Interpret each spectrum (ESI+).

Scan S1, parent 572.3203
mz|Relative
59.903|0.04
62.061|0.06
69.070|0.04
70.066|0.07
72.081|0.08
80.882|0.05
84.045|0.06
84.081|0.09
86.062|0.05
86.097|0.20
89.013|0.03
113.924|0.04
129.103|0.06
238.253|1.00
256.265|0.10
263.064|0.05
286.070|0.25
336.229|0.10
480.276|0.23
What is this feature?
Fragments with one fitting formula: 129.103 C6H13N2O+, 86.097 C5H12N+, 84.081 C5H10N+, 84.045 C4H6NO+, 72.081 C4H10N+, 70.066 C4H8N+, 62.061 C2H8NO+. No formula scored well. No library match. RT = 5.7 min

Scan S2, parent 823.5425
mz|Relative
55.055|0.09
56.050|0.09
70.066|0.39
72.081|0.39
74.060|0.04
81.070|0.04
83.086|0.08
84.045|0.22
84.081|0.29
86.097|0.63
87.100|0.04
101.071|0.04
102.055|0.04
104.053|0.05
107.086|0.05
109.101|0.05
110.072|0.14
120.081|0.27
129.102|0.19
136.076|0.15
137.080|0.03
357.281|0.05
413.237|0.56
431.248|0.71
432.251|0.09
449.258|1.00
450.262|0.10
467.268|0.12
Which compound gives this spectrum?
Fragments with one fitting formula: 136.076 C8H10NO+, 129.102 C6H13N2O+, 120.081 C8H10N+, 110.072 C5H8N3+, 109.101 C8H13+, 107.086 C8H11+, 86.097 C5H12N+, 84.081 C5H10N+, 84.045 C4H6NO+, 83.086 C6H11+, 72.081 C4H10N+, 70.066 C4H8N+, 56.050 C3H6N+, 55.055 C4H7+. No formula scored well. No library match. RT = 5.7 min

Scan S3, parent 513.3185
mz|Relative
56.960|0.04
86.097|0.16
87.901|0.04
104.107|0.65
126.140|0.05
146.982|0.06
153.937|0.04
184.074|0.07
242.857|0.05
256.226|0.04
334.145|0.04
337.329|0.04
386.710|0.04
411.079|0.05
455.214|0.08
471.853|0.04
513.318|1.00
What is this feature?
Fragments with one fitting formula: 104.107 C5H14NO+, 86.097 C5H12N+. No formula scored well. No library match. RT = 5.7 min

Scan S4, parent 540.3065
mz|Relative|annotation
81.070|0.02|
86.097|0.18|C5H12N+
104.107|1.00|C5H14NO+
105.111|0.02|
146.982|0.18|C2H5NaO4P+
335.258|0.03|
481.234|0.31|C23H39NaO7P+ (C3H9N lost)
482.237|0.03|
540.307|0.04|C26H48NNaO7P+ precursor
Best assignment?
C26H48NNaO7P+; most likely C26H48NO7P as [M+Na]+. No structure assigned. Class: Glycerophospholipids. (p = 0.99). RT = 5.7 min

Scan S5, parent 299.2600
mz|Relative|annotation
55.055|0.10|C4H7+
57.034|0.19|C3H5O+
57.070|0.54|C4H9+
60.045|0.02|
67.055|0.10|C5H7+
69.070|0.24|C5H9+
71.086|0.40|C5H11+
79.055|0.02|C6H7+
81.070|0.29|C6H9+
83.086|0.19|C6H11+
85.101|0.26|C6H13+
89.060|0.03|
95.086|0.36|C7H11+
97.101|0.10|C7H13+
109.101|0.20|C8H13+
111.117|0.03|C8H15+
123.117|0.14|C9H15+
137.133|0.04|C10H17+
220.010|0.03|
243.233|0.03|C15H31O2+ (C3H4O lost)
288.331|0.02|
299.258|1.00|C18H35O3+ precursor
What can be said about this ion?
A weak lead: MG 15:0, C18H36O4, [M+H-H2O]+. (p = 0.52). RT = 5.7 min

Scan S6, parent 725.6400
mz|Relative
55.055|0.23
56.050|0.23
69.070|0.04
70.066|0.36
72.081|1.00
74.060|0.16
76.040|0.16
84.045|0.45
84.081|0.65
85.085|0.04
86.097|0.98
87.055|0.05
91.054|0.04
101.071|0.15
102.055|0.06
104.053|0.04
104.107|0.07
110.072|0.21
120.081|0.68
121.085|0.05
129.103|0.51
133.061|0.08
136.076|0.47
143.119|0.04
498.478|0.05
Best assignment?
Formula candidates: C43H85N2O6+ (93% of fragment height). Under C43H85N2O6+: main product ions: 136.076 C8H10NO+, 133.061 C4H9N2O3+, 129.103 C6H13N2O+, 120.081 C8H10N+, 104.107 C5H14NO+, 102.055 C4H8NO2+, 101.071 C4H9N2O+, 87.055 C3H7N2O+, 86.097 C5H12N+, 84.081 C5H10N+, 84.045 C4H6NO+, 76.040 C2H6NO2+, 74.060 C3H8NO+, 72.081 C4H10N+, 70.066 C4H8N+, 69.070 C5H9+, 56.050 C3H6N+, 55.055 C4H7+. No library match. RT = 5.6 min

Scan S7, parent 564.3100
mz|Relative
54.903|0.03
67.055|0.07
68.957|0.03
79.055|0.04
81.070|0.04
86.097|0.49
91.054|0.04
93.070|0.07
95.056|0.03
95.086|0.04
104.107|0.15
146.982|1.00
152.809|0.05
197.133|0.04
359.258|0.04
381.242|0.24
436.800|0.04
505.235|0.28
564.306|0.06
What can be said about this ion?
Fragments with one fitting formula: 104.107 C5H14NO+, 93.070 C7H9+, 86.097 C5H12N+, 67.055 C5H7+. No formula scored well. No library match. RT = 5.7 min

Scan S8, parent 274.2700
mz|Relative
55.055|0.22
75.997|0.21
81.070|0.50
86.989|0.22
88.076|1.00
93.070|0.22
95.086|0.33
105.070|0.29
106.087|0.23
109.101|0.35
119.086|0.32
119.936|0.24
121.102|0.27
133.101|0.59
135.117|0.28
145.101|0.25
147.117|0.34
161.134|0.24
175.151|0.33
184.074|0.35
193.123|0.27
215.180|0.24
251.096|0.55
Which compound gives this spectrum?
Fragments with one fitting formula: 55.055 C4H7+. No formula scored well. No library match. RT = 5.7 min

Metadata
Sample origin: Mus musculus
Mass spectrometer: Q Exactive
Study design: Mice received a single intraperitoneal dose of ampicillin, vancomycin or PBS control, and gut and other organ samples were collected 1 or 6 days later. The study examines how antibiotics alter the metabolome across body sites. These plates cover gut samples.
Material: colon
Extract: methanol-water (1:1)
Method: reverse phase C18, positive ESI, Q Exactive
Dataset: ABX 3D Mouse Plates 1-16
Repository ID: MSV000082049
